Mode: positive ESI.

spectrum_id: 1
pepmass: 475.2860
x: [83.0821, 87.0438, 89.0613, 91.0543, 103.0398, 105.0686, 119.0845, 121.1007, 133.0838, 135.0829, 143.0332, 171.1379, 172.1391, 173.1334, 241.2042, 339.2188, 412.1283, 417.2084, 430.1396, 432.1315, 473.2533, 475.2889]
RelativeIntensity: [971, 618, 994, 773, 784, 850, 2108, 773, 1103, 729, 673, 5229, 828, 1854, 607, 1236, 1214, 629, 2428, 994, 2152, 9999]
By mass alone: 143.0332 C6H7O4+, 121.1007 C9H13+, 119.0845 C9H11+, 91.0543 C7H7+, 87.0438 C4H7O2+. No confident formula. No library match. tR 4.0 min.

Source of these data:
Organism: Homo sapiens
Instrument: maXis
This injection: method: maXis QTOF LC-MS
Data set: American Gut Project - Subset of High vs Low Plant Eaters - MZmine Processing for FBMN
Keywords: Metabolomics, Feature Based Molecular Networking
